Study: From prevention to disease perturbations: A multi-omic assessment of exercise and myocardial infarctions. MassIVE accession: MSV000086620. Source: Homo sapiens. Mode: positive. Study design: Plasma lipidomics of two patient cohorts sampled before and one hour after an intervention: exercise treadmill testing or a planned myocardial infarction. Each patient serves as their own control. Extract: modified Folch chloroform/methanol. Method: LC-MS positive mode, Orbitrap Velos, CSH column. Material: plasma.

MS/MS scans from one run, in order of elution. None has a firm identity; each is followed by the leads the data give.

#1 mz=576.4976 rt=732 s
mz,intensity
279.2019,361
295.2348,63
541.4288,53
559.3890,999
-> Tentative composition C36H66NO4+. This scan alone may not settle the call. Much of the strong signal is not assigned to this ion.

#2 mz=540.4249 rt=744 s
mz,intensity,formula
270.2794,999,C17H36NO+
288.2938,59,
297.1625,140,
522.4255,167,
-> Tentative composition C31H58NO6+. This scan alone may not settle the call.

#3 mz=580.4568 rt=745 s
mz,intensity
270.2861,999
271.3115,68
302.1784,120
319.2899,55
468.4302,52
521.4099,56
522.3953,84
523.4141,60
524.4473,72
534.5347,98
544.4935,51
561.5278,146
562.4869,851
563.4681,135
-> Tentative composition C34H62NO6+. This scan alone may not settle the call. Much of the strong signal is not assigned to this ion.

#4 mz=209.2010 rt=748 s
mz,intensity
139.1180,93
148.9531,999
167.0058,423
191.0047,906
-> Reads as siloxane background ion. This scan alone may not settle the call.

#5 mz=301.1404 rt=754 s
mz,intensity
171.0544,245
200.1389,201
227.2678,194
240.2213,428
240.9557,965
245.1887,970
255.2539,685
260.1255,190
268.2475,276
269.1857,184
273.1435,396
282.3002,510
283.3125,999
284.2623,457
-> Tentative composition C16H22NaO4+. This scan alone may not settle the call.

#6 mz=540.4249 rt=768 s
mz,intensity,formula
169.0862,26,C9H13O3+
197.0811,52,C10H13O4+
270.2793,494,C17H36NO+
271.2827,34,
297.1700,69,C16H25O5+
540.4260,999,precursor
-> Tentative composition C31H58NO6+. This scan alone may not settle the call.

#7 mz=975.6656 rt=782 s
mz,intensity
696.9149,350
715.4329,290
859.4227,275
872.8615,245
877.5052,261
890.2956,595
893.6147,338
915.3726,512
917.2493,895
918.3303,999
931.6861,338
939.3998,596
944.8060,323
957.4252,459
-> Tentative composition C58H91N2O10+. This ion alone may not settle the call. Much of the strong signal is not assigned to this ion.

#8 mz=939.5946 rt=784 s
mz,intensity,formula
631.3769,125,C41H52NaO4+
632.4896,41,
661.4252,999,C36H62NaO9+
662.4072,286,
-> [M+Na]+ of C56H84O10; best candidate, uncertain: CC(C)(C)c1cc(CCC(=O)OCC(CO)(COC(=O)CCc2cc(C(C)(C)C)c(O)c(C(C)(C)C)c2)COC(=O)CCc2cc(C(C)(C)C)c(O)c(C(C)(C)C)c2)cc(C(C)(C)C)c1O. This ion alone may not settle the call.

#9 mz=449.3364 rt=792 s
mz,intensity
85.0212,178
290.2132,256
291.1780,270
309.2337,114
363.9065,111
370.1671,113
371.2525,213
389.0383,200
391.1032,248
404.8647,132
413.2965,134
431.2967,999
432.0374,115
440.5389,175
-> Tentative composition C26H45N2O4+. This scan alone may not settle the call. Much of the strong signal is not assigned to this ion.

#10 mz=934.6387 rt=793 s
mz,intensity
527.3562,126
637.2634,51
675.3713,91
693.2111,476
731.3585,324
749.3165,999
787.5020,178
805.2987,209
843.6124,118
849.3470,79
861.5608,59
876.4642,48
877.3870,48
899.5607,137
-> Tentative composition C56H88NO10+. This scan alone may not settle the call. Much of the strong signal is not assigned to this ion.

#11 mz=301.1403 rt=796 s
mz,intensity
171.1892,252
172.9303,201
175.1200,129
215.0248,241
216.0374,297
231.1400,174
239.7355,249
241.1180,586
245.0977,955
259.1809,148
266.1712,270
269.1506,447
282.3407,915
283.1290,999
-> Tentative composition C16H22NaO4+.

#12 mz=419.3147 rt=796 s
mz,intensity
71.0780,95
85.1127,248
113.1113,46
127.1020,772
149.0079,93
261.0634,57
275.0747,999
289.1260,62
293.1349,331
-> Tentative composition C26H43O4+. This scan alone may not settle the call. Much of the strong signal is not assigned to this ion.

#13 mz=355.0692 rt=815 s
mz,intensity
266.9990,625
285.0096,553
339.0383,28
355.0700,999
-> Reads as siloxane background ion.

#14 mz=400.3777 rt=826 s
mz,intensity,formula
129.0910,274,C7H13O2+
298.3105,292,C19H40NO+
400.3785,999,precursor
-> Tentative composition C24H50NO3+.

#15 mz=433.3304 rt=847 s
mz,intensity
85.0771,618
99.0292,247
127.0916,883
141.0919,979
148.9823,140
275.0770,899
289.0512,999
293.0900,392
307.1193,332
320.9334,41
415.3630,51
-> Tentative composition C27H45O4+. This scan alone may not settle the call. Much of the strong signal is not assigned to this ion.

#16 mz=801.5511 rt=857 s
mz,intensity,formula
184.0180,86,
203.1496,44,C8H19N4O2+
219.1081,999,C7H15N4O4+
560.2684,46,
728.5005,84,C45H66N3O5+
741.3551,88,
742.4510,198,
763.4615,45,
765.5363,79,
783.6694,417,
784.5789,294,
-> [M+NH4]+ of C48H69N3O6; a weak lead is Irganox 3114, CC(C)(C)c1cc(Cn2c(=O)n(Cc3cc(C(C)(C)C)c(O)c(C(C)(C)C)c3)c(=O)n(Cc3cc(C(C)(C)C)c(O)c(C(C)(C)C)c3)c2=O)cc(C(C)(C)C)c1O or something close to it. This scan alone may not settle the call.
Ranked candidates for C48H69N3O6 [M+NH4]+: Irganox 3114, CC(C)(C)c1cc(Cn2c(=O)n(Cc3cc(C(C)(C)C)c(O)c(C(C)(C)C)c3)c(=O)n(Cc3cc(C(C)(C)C)c(O)c(C(C)(C)C)c3)c2=O)cc(C(C)(C)C)c1O: 0.28 | not listed: 0.72

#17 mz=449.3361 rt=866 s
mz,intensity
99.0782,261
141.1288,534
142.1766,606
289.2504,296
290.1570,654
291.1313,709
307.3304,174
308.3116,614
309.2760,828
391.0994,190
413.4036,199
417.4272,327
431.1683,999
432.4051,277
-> Tentative composition C26H45N2O4+. This scan alone may not settle the call. Much of the strong signal is not assigned to this ion.

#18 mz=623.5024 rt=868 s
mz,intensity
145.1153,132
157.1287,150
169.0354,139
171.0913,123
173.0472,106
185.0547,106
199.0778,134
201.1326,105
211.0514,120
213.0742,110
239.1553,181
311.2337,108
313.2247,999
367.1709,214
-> Ion formula C41H67O4+; adduct and structure open. This scan alone may not settle the call. Much of the strong signal is not assigned to this ion.

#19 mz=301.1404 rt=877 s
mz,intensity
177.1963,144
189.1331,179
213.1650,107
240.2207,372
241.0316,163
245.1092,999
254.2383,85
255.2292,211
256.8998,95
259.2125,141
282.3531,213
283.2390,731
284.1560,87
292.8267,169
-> Tentative composition C16H22NaO4+. This scan alone may not settle the call.

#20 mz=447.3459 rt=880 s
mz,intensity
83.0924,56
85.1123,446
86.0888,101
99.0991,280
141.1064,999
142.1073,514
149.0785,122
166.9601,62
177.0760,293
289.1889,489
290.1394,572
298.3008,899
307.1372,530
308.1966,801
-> Tentative composition C28H47O4+. This scan alone may not settle the call. Much of the strong signal is not assigned to this ion.

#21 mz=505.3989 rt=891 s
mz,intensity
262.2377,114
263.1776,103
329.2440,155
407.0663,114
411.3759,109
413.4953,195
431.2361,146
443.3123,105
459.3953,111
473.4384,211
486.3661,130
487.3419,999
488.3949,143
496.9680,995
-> Tentative composition C30H53N2O4+. This scan alone may not settle the call. Much of the strong signal is not assigned to this ion.

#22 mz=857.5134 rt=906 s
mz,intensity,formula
282.9455,999,C4H5NaO11P+
575.4589,396,C36H64O3P+
597.4515,874,
615.4698,87,C33H69NaO6P+
-> Likely the lipid PI 34:2 (C43H79O13P, [M+Na]+). This scan alone may not settle the call.

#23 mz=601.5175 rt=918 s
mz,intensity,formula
93.0697,236,C7H9+
95.0853,739,C7H11+
97.1010,225,C7H13+
107.0855,210,C8H11+
109.1012,489,C8H13+
121.1012,431,C9H13+
123.1169,304,C9H15+
135.1170,402,C10H15+
137.1327,140,C10H17+
149.1326,218,C11H17+
163.1483,150,C12H19+
263.2374,225,C18H31O+
265.2528,264,C18H33O+
601.5197,999,precursor
-> C39H69O4+; most likely C39H70O5 as [M+H-H2O]+. No structure assigned.

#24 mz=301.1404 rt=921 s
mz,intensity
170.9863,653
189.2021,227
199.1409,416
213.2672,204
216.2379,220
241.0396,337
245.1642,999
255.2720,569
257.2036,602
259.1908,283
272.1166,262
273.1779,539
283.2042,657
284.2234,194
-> Tentative composition C16H22NaO4+. This scan alone may not settle the call.

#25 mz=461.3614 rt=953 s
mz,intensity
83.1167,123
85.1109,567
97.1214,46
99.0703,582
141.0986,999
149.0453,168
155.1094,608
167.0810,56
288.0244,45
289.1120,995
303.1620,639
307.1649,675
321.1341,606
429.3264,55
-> Ion formula C29H49O4+; adduct and structure open. This scan alone may not settle the call. Much of the strong signal is not assigned to this ion.

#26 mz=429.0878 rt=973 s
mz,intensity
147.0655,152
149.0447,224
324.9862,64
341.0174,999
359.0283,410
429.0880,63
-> Reads as siloxane background ion.

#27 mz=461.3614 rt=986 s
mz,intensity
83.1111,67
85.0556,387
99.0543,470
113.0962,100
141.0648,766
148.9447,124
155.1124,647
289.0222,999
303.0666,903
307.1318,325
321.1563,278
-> Ion formula C29H49O4+; adduct and structure open. This scan alone may not settle the call. Much of the strong signal is not assigned to this ion.

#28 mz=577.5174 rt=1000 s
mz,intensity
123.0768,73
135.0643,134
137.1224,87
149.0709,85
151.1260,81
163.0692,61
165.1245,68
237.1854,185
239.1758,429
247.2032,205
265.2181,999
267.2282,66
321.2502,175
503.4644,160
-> Tentative composition C37H69O4+. This scan alone may not settle the call.

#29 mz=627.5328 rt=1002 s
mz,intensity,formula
91.0539,184,C7H7+
93.0696,109,C7H9+
95.0852,298,C7H11+
97.1009,94,C7H13+
105.0697,159,C8H9+
109.1010,175,C8H13+
119.0854,226,C9H11+
123.1168,101,C9H15+
131.0855,91,C10H11+
133.1011,167,C10H13+
203.1794,205,C15H23+
341.3050,999,C21H41O3+
395.3152,113,C24H43O4+
627.5342,383,precursor
-> Tentative composition C41H71O4+.
